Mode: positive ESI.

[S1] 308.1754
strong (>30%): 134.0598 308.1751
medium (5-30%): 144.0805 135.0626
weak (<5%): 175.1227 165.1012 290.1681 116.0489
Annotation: Peaks explained: 144.0805 C10H10N+, 134.0598 C8H8NO+. Likely Evodiamide, CNc1ccccc1C(=O)N(C)CCc1c[nH]c2ccccc12 (C19H21N3O, [M+H]+). Eluted at 5.2 min.
Candidates for C19H21N3O [M+H]+, with the chance of each: Evodiamide, CNc1ccccc1C(=O)N(C)CCc1c[nH]c2ccccc12 (0.74) | not listed (0.26)

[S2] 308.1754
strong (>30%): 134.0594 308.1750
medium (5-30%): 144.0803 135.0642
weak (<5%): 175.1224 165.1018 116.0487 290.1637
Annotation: Likely Evodiamide, CNc1ccccc1C(=O)N(C)CCc1c[nH]c2ccccc12 (C19H21N3O, [M+H]+). Eluted at 5.2 min.
Candidates for C19H21N3O [M+H]+, with the chance of each: Evodiamide, CNc1ccccc1C(=O)N(C)CCc1c[nH]c2ccccc12 (0.74) | not listed (0.26)

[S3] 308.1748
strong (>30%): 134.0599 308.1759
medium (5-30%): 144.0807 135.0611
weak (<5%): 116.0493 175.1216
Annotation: Peaks explained: 144.0807 C10H10N+, 134.0599 C8H8NO+, 116.0493 C8H6N+. Likely Evodiamide, CNc1ccccc1C(=O)N(C)CCc1c[nH]c2ccccc12 (C19H21N3O, [M+H]+). Eluted at 5.2 min.
Candidates for C19H21N3O [M+H]+, with the chance of each: Evodiamide, CNc1ccccc1C(=O)N(C)CCc1c[nH]c2ccccc12 (0.74) | not listed (0.26)

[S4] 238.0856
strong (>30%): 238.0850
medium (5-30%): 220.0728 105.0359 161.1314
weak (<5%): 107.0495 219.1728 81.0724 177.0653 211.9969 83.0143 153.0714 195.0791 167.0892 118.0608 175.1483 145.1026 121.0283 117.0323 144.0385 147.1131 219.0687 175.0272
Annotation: Losses from the precursor: HNCO to 195.0791. Fragment formulas: 195.0791 C14H11O+, 121.0283 C7H5O2+, 117.0323 C8H5O+, 107.0495 C7H7O+. C15H12NO2+; most likely C15H11NO2 as [M+H]+. No structure assigned. Eluted at 5.2 min.

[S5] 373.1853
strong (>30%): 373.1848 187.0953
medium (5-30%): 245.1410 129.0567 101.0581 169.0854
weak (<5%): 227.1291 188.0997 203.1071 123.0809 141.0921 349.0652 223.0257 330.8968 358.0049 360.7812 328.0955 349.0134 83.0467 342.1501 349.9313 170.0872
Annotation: Losses from the precursor: C6H10O4 to 227.1291. Composition C18H29O8+; not identified further. A better scan would help confirm this. Eluted at 5.2 min.

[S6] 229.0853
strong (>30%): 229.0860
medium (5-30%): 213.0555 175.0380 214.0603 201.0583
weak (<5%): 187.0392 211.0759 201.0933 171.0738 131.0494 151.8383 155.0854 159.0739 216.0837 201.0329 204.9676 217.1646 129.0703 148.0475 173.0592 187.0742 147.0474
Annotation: Losses from the precursor: H2O to 211.0759, C2H2O to 187.0742, C3H6 to 187.0392, C2H2O3 to 155.0854. Fragment formulas: 213.0555 C13H9O3+, 175.0380 C10H7O3+. C14H13O3+; most likely C14H12O3 as [M+H]+. No structure assigned. Eluted at 5.3 min.
Candidates for C14H12O3 [M+H]+, with the chance of each: Seselin, CC1(C)C=Cc2c(ccc3ccc(=O)oc23)O1 (0.18) | Xanthyletin, CC1(C)C=Cc2cc3ccc(=O)oc3cc2O1 (0.11) | not listed (0.71)

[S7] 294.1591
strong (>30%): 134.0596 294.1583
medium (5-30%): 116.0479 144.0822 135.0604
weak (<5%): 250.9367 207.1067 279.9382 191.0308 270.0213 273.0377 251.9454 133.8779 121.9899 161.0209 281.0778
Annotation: C18H20N3O+; most likely C18H19N3O as [M+H]+. No structure assigned. A better scan would help confirm this. Eluted at 5.3 min.
Candidates for C18H19N3O [M+H]+, with the chance of each: N-[2-(1H-indol-3-yl)ethyl]-2-(methylamino)benzamide, CNc1ccccc1C(=O)NCCc1c[nH]c2ccccc12 (0.16) | 3-[(2-propylbenzimidazol-1-yl)methyl]benzamide, CCCc1nc2ccccc2n1Cc1cccc(C(N)=O)c1 (0.05) | 2-[(2-propylbenzimidazol-1-yl)methyl]benzamide, CCCc1nc2ccccc2n1Cc1ccccc1C(N)=O (0.03) | not listed (0.76)

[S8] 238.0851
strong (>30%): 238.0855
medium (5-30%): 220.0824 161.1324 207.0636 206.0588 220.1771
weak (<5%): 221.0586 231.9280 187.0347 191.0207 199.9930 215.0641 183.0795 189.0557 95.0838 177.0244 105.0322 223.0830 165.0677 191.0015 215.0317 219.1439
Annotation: Losses from the precursor: NH3 to 221.0586, CH4O to 206.0588. Ion formula probably C15H12NO2+. A better scan would help confirm this. Eluted at 5.3 min.

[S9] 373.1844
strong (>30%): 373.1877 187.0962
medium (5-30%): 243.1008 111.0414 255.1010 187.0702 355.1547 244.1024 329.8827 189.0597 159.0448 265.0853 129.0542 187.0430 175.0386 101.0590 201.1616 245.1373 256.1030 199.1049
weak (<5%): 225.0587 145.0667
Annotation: Composition C18H29O8+; not identified further. A better scan would help confirm this. Eluted at 5.3 min.

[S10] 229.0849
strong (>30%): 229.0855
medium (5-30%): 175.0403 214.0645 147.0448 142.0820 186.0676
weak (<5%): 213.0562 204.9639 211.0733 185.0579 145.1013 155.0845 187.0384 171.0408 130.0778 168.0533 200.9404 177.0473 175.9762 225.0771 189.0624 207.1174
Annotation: Losses from the precursor: H2O to 211.0733, C3H6 to 187.0384, C2H2O3 to 155.0845. Main product ions: 213.0562 C13H9O3+, 211.0733 C14H11O2+, 175.0403 C10H7O3+, 147.0448 C9H7O2+. Ion formula probably C14H13O3+. Eluted at 5.3 min.
Candidates for C14H12O3 [M+H]+, with the chance of each: Seselin, CC1(C)C=Cc2c(ccc3ccc(=O)oc23)O1 (0.11) | 2-prop-1-en-2-yl-2,3-dihydrofuro[2,3-g]chromen-6-one, C=C(C)C1Cc2cc3oc(=O)ccc3cc2O1 (0.05) | Xanthyletin, CC1(C)C=Cc2cc3ccc(=O)oc3cc2O1 (0.03) | not listed (0.81)

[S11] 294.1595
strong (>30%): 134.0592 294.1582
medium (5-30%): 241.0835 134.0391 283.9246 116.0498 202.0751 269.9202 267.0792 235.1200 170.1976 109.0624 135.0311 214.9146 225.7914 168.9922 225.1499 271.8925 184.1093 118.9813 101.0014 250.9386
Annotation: Likely N-[2-(1H-indol-3-yl)ethyl]-2-(methylamino)benzamide, CNc1ccccc1C(=O)NCCc1c[nH]c2ccccc12 (C18H19N3O, [M+H]+). Class: Indoles and derivatives. A better scan would help confirm this. Eluted at 5.3 min.
Candidates for C18H19N3O [M+H]+, with the chance of each: N-[2-(1H-indol-3-yl)ethyl]-2-(methylamino)benzamide, CNc1ccccc1C(=O)NCCc1c[nH]c2ccccc12 (0.76) | not listed (0.24)

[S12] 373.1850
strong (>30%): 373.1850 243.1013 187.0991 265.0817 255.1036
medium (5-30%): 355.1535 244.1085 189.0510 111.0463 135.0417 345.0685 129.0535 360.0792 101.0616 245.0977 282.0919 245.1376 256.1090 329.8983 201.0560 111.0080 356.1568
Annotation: Composition C18H29O8+; not identified further. A better scan would help confirm this. Eluted at 5.3 min.

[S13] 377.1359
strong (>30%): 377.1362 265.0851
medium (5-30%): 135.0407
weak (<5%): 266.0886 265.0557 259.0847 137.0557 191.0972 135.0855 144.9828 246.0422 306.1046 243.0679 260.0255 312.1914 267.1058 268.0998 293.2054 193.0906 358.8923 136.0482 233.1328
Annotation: Fragments: 137.0557 C6H10NaO2+, 135.0407 C6H8NaO2+. Ion formula probably C21H22NaO5+. Eluted at 5.3 min.

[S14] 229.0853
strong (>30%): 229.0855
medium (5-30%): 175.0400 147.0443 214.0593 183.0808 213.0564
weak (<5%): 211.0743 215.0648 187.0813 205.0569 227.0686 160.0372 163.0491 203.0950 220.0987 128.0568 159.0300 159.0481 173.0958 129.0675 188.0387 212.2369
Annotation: Losses from the precursor: H2O to 211.0743, CH2O2 to 183.0808. Fragments: 211.0743 C14H11O2+, 183.0808 C13H11O+, 175.0400 C10H7O3+, 147.0443 C9H7O2+. Composition C14H13O3+; not identified further. Eluted at 5.3 min.

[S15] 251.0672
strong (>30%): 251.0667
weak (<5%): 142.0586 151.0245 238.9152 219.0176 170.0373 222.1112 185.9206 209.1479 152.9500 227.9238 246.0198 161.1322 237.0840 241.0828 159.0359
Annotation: Composition C14H12NaO3+; not identified further. This ion alone may not settle the call. Eluted at 5.4 min.

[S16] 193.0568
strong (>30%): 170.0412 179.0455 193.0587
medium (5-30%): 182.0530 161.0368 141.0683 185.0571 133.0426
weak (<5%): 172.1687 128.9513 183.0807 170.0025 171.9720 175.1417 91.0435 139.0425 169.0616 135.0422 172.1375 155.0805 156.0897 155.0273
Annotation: Reads as calcium adduct ion (CaC6H17O2S+). Eluted at 5.4 min.

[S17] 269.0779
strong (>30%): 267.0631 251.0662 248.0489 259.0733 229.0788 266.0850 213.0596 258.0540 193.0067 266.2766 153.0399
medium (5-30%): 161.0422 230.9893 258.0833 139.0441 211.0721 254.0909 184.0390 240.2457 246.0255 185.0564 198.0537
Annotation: Losses from the precursor: H2O to 251.0662. Ion formula probably C14H14NaO4+. A better scan would help confirm this. Much of the strong signal is not assigned to this ion. Eluted at 5.4 min.

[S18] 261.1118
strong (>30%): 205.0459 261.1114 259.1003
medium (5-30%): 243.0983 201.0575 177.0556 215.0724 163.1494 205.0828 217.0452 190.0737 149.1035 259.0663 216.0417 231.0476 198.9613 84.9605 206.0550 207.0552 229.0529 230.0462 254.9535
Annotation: C15H17O4+; most likely C15H16O4 as [M+H]+. No structure assigned. Eluted at 5.4 min.

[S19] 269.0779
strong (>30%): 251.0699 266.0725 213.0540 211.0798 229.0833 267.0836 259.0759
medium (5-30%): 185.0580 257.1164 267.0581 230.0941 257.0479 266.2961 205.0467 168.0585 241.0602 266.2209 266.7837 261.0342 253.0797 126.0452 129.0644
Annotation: Ion formula probably C14H14NaO4+. A better scan would help confirm this. Much of the strong signal is not assigned to this ion. Eluted at 5.4 min.

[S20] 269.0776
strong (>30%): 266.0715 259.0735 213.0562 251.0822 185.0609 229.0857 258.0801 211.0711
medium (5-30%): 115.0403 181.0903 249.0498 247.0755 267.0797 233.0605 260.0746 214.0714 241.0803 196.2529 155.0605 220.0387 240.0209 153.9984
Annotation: Ion formula probably C14H14NaO4+. A better scan would help confirm this. Much of the strong signal is not assigned to this ion. Eluted at 5.4 min.

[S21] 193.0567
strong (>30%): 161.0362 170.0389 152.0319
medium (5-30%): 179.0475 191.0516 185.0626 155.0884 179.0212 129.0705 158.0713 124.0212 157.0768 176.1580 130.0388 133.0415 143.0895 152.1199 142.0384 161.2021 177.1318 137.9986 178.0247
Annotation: Reads as calcium adduct ion (CaC6H17O2S+). Eluted at 5.4 min.

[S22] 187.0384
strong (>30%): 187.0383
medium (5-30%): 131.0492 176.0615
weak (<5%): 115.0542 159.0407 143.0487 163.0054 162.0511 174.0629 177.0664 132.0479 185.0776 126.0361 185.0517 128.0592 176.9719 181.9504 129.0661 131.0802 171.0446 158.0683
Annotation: Losses from the precursor: CO2 to 143.0487. C11H7O3+; most likely C11H6O3 as [M+H]+. No structure assigned. Class: Coumarins and derivatives. A better scan would help confirm this. Eluted at 5.5 min.

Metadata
Sample origin: Citrus sinensis
MS platform: maXis 4G
Preparation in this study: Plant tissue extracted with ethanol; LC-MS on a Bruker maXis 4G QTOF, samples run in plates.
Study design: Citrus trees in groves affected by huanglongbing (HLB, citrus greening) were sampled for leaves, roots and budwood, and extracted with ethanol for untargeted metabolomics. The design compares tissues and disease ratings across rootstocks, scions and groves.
Genotype: rootstock: Sour Orange
Strain: Parson Brown
Health: Sick
Material: Roots
Hlb disease rating: 3.5
Dataset: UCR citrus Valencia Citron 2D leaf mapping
